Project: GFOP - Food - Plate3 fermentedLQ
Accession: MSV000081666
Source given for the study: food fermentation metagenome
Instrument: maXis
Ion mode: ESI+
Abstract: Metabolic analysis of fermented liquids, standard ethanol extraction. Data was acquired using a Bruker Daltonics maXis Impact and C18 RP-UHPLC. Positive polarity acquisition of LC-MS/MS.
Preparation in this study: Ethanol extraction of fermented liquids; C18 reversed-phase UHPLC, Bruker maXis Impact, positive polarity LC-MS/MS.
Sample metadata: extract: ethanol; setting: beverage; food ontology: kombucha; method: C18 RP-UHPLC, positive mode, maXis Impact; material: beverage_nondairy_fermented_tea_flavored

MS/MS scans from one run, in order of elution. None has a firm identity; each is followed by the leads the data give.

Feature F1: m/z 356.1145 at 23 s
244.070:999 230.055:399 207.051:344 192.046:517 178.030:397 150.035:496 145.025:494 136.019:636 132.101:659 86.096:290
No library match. Formula candidates: C11H22N3O8S+ (100% of fragment height); C12H24ClN3O5P+ (100% of fragment height). Small ions: 86.096 C5H12N+. Possible markers: 86.096 (leucine or isoleucine immonium).

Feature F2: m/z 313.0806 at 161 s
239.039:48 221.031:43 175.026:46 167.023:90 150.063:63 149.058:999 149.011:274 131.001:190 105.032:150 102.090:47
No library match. Formula candidates: C14H12F3N2O3+ (100% of fragment height). If right, neutral C14H11F3N2O3, [M+H]+. Under C14H12F3N2O3+: fragment formulas: 221.031 C11H4F3N2+, 149.058 C9H9O2+, 105.032 C7H5O+.

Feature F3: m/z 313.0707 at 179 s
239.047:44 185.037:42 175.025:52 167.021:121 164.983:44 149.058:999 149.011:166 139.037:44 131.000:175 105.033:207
Likely epicatechin, Oc1cc(O)c2c(c1)OC(c1ccc(O)c(O)c1)C(O)C2 (C15H14O6, [M+Na]+). Likely class: Flavonoids. This ion alone may not settle the call. Estimated probability 0.78.
Annotated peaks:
  m/z 105.033 C7H5O+
  m/z 149.058 C9H9O2+

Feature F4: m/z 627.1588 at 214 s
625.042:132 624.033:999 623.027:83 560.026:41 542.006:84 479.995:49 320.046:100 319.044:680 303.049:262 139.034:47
Composition C27H31O17+; not identified further. Much of the strong signal is not assigned to this ion.

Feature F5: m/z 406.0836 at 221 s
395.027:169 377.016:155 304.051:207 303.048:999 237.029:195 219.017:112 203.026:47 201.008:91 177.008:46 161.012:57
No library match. Formula candidates: C15H22NO8P2+ (82% of fragment height).

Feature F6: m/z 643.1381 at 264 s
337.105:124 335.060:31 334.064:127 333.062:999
Best ion formula, uncertain: C24H28N8NaO8S2+. Estimated probability 0.79.

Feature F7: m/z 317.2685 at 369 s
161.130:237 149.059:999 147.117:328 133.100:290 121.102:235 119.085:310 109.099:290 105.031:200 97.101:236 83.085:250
Composition C18H37O4+; not identified further. Likely class: Fatty Acyls. Estimated probability 0.98.
Annotated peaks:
  m/z 83.085 C6H11+
  m/z 97.101 C7H13+
  m/z 119.085 C9H11+
  m/z 121.102 C9H13+
  m/z 133.100 C10H13+
  m/z 147.117 C11H15+

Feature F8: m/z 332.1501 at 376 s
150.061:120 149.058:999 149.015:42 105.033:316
Likely Diethylene glycol dibenzoate, O=C(OCCOCCOC(=O)c1ccccc1)c1ccccc1 or a close isomer (C18H18O5, [M+NH4]+). Likely class: Benzene and substituted derivatives. Estimated probability 0.89.
Chance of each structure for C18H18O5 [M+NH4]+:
  Diethylene glycol dibenzoate, O=C(OCCOCCOC(=O)c1ccccc1)c1ccccc1: 0.49
  something else: 0.51
Annotated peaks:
  m/z 105.033 C7H5O+
  m/z 149.058 C9H9O2+

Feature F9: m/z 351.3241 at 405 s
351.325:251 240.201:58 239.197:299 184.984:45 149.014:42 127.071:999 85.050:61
Likely formula C19H38N6 ([M+H]+, ion C19H39N6+). Likely class: Triazines. Estimated probability 0.84.
Chance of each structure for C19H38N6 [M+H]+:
  CC(C)(C)CC(C)(C)Nc1nc(N)nc(NC(C)(C)CC(C)(C)C)n1 (in silico): 0.15
  CCC(C)(C)C(C)(C)N(c1nc(N)nc(N)n1)C(C)(C)C(C)(C)CC: 0.06
  something else: 0.79
Annotated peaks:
  m/z 239.197 C11H23N6+
  m/z 351.325 C19H39N6+ (precursor)

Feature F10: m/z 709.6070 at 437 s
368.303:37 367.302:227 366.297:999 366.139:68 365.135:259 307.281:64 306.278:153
A weak lead: Cer 20:0;O2, C20H41NO3, [2M+Na]+. This ion alone may not settle the call. Estimated probability 0.58.

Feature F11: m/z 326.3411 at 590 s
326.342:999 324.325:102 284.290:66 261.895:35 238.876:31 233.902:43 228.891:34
Best ion formula, uncertain: C21H44NO+.

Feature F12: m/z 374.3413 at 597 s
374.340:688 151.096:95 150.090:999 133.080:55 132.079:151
Best ion formula, uncertain: C25H44NO+. Estimated probability 0.53.
Annotated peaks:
  m/z 132.079 C9H10N+
  m/z 150.090 C9H12NO+
  m/z 374.340 C25H44NO+ (precursor)

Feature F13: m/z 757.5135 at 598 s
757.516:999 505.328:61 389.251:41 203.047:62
Likely formula C40H70NO9P ([M+NH4]+, ion C40H74N2O9P+). This scan alone may not settle the call. Estimated probability 0.73.
Chance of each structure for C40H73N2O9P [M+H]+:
  SM(d17:2(4E,8Z)/5-iso PGF2VI), CCCCCCCCC=CCCC=CC(O)C(COP(=O)([O-])OCC[N+](C)(C)C)NC(=O)CC=CCC1C(O)CC(O)C1C=CC(O)CCCCC: 0.10
  something else: 0.90

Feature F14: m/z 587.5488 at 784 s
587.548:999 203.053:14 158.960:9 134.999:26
Composition C36H72N2NaO2+; not identified further. This ion alone may not settle the call.

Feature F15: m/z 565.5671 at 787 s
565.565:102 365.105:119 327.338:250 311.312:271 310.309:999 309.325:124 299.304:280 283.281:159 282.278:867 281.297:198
Tentatively N-[2-(hexadecanoylamino)ethyl]octadecanamide, CCCCCCCCCCCCCCCCCC(=O)NCCNC(=O)CCCCCCCCCCCCCCC or a related isomer (C36H72N2O2, [M+H]+). Likely class: Fatty Acyls. Estimated probability 0.64.
Chance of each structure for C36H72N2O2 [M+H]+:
  N-[2-(hexadecanoylamino)ethyl]octadecanamide, CCCCCCCCCCCCCCCCCC(=O)NCCNC(=O)CCCCCCCCCCCCCCC: 0.64
  something else: 0.36
Annotated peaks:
  m/z 282.278 C18H36NO+
  m/z 299.304 C18H39N2O+
  m/z 309.325 C20H41N2+
  m/z 310.309 C20H40NO+
  m/z 327.338 C20H43N2O+
  m/z 565.565 C36H73N2O2+ (precursor)
